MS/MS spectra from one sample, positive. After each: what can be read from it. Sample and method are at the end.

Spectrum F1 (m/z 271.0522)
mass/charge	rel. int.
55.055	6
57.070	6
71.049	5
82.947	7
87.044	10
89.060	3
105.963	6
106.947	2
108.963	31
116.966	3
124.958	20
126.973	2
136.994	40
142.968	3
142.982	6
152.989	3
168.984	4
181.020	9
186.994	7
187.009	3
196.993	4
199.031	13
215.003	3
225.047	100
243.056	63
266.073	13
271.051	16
Neutral losses: CO to 243.056, CH2O2 to 225.047. Fragments with one fitting formula: 87.044 C4H7O2+, 71.049 C4H7O+, 57.070 C4H9+, 55.055 C4H7+. It comes off at 140 s.

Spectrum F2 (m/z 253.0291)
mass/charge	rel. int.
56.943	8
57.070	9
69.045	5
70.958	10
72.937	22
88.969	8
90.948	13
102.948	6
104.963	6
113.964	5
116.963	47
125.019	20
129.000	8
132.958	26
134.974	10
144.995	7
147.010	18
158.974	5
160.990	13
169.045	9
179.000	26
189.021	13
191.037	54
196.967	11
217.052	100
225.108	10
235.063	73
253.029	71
Neutral losses: HCl to 217.052, C4H8 to 196.967. It comes off at 140 s.

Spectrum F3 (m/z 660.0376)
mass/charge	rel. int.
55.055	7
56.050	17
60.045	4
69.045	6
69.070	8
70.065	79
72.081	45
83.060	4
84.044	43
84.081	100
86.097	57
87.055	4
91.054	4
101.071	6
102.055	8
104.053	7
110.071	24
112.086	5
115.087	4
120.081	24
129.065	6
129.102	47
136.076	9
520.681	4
Fragments with one fitting formula: 136.076 C8H10NO+, 129.102 C6H13N2O+, 120.081 C8H10N+, 110.071 C5H8N3+, 102.055 C4H8NO2+, 101.071 C4H9N2O+, 86.097 C5H12N+, 84.081 C5H10N+, 84.044 C4H6NO+, 72.081 C4H10N+, 70.065 C4H8N+, 69.070 C5H9+, 69.045 C3H5N2+, 56.050 C3H6N+, 55.055 C4H7+. Often a marker: 120.081 (phenylalanine immonium), 110.071 (histidine immonium), 86.097 (leucine or isoleucine immonium); isomers are possible. It comes off at 142 s.

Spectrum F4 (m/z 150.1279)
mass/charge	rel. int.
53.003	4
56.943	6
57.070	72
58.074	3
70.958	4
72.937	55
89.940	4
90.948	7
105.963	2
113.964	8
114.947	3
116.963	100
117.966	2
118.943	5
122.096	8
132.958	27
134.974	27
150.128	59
Ion formula probably C10H16N+. Some main peaks are unassigned, so the spectrum may be mixed. It comes off at 142 s.

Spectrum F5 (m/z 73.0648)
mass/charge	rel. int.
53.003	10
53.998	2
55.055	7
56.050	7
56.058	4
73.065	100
Ion formula probably C4H9O+. Possibly formed in the source. It comes off at 144 s.

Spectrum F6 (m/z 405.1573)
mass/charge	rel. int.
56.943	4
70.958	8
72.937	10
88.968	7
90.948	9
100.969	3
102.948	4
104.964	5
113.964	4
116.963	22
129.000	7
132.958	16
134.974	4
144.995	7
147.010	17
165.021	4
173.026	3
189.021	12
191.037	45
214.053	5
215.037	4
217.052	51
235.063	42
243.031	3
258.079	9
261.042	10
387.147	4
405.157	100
Reads as iron adduct ion (FeC17H33O7+). Confidence 0.82. It comes off at 145 s.

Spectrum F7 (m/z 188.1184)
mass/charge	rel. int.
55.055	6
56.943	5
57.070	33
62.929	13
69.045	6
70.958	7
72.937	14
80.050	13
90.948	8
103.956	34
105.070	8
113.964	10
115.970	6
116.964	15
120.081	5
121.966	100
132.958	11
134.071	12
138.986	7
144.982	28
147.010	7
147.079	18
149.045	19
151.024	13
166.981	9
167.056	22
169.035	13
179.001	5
Fragments with one fitting formula: 134.071 C7H8N3+, 105.070 C8H9+, 80.050 C5H6N+, 69.045 C3H5N2+, 55.055 C4H7+. It comes off at 147 s.

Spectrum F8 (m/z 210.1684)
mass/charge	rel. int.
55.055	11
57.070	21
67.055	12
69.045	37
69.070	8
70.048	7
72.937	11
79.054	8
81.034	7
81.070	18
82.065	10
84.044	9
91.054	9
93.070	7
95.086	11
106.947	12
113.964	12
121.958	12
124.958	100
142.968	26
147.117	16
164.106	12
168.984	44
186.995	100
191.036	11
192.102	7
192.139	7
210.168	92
Unassigned. It comes off at 148 s.

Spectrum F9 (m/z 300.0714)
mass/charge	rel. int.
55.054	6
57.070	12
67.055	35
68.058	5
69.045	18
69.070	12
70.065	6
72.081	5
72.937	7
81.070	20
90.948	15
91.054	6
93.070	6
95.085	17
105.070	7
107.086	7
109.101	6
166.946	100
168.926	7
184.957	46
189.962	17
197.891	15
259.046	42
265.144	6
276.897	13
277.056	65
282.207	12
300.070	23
Fragments with one fitting formula: 95.085 C7H11+, 93.070 C7H9+, 91.054 C7H7+, 81.070 C6H9+, 72.081 C4H10N+, 70.065 C4H8N+, 69.070 C5H9+, 69.045 C3H5N2+, 67.055 C5H7+, 57.070 C4H9+, 55.054 C4H7+. It comes off at 148 s.

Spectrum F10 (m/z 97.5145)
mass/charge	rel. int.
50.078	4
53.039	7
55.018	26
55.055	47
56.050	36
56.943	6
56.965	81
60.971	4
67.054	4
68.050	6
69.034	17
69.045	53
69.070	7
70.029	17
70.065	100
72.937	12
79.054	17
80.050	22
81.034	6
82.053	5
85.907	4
No annotation. It comes off at 149 s.

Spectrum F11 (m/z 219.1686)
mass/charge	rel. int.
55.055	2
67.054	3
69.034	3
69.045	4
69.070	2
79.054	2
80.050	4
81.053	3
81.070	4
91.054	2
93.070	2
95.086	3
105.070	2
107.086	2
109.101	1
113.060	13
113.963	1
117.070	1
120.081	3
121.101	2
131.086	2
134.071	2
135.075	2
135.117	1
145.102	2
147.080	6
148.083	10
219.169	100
Fragments with one fitting formula: 69.070 C5H9+. It comes off at 150 s.

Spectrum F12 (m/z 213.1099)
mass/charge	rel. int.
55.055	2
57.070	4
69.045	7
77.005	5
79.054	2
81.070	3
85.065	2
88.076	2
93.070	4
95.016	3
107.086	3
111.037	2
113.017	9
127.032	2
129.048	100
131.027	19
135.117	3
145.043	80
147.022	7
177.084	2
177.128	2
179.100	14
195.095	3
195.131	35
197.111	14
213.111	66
Ion formula probably C9H18NaO4+. This ion alone may not settle the call. It comes off at 150 s.

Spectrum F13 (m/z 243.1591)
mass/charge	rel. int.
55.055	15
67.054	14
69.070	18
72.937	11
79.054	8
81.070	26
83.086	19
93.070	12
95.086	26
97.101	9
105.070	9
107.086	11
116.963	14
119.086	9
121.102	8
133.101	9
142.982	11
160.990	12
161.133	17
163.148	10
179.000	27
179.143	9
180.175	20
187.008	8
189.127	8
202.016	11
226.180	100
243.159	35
Ion formula C13H23O4+; adduct and structure open. It comes off at 151 s.

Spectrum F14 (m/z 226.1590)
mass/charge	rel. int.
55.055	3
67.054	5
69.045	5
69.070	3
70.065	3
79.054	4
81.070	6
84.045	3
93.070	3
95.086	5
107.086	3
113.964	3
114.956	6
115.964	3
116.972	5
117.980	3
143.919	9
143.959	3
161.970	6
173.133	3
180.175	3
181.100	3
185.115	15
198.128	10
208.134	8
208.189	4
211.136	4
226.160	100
Neutral losses: C2H4 to 198.128, C2H7N to 181.100. Fragments with one fitting formula: 173.133 C13H17+, 107.086 C8H11+, 95.086 C7H11+, 93.070 C7H9+, 81.070 C6H9+, 79.054 C6H7+, 70.065 C4H8N+, 69.070 C5H9+, 67.054 C5H7+, 55.055 C4H7+. Often a marker: 70.065 (proline immonium); isomers are possible. It comes off at 152 s.

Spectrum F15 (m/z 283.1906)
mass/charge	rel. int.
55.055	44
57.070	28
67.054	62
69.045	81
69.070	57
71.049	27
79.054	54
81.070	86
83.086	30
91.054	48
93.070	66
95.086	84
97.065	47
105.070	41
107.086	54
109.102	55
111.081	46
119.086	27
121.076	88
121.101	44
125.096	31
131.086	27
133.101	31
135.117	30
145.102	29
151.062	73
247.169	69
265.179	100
Neutral losses: H2O to 265.179, 2 H2O to 247.169. Fragments with one fitting formula: 135.117 C10H15+, 133.101 C10H13+, 125.096 C8H13O+, 121.101 C9H13+, 121.076 C7H9N2+, 119.086 C9H11+, 111.081 C7H11O+, 109.102 C8H13+, 107.086 C8H11+, 105.070 C8H9+, 97.065 C6H9O+, 95.086 C7H11+, 93.070 C7H9+, 91.054 C7H7+, 83.086 C6H11+, 81.070 C6H9+, 79.054 C6H7+, 71.049 C4H7O+, 69.070 C5H9+, 69.045 C3H5N2+, 67.054 C5H7+, 57.070 C4H9+, 55.055 C4H7+. Often a marker: 91.054 (benzyl or tropylium); isomers are possible. It comes off at 152 s.

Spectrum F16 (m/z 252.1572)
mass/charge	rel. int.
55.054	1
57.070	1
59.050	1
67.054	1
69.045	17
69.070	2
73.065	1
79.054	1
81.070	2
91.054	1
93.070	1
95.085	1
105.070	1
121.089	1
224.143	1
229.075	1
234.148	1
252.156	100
Ion formula probably C12H23NNaO3+. This ion alone may not settle the call. It comes off at 154 s.

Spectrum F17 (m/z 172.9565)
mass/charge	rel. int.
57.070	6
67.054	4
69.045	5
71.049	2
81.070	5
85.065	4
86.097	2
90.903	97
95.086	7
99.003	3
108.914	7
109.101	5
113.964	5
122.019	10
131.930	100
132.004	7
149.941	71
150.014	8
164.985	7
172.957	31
Reads as inorganic or metal-containing ion. Confidence 0.80. It comes off at 155 s.

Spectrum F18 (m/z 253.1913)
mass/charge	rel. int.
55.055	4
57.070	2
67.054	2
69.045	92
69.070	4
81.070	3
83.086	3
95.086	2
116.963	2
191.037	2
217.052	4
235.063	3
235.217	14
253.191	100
Ion formula probably C14H25N2O2+. Confidence 0.70. It comes off at 155 s.
Chance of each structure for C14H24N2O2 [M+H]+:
  0.11 11-imidazol-1-ylundecanoic acid, O=C(O)CCCCCCCCCCn1ccnc1
  0.89 something else
Annotated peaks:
  253.191: precursor
  69.070: C5H9+ (loss of C9H16N2O2)
  69.045: C3H5N2+ (loss of C11H20O2)
  55.055: C4H7+ (loss of C10H18N2O2)

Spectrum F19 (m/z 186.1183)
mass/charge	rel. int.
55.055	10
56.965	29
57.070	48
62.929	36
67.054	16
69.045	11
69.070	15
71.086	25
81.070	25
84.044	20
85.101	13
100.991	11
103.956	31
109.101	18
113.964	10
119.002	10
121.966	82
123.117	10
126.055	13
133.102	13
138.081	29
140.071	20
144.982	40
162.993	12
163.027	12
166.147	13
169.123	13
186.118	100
Fragments with one fitting formula: 123.117 C9H15+, 109.101 C8H13+. It comes off at 155 s.

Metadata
MS platform: Q Exactive
Sample: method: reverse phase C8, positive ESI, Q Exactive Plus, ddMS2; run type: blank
Project: Mice GIMap Large-Intestine Positive
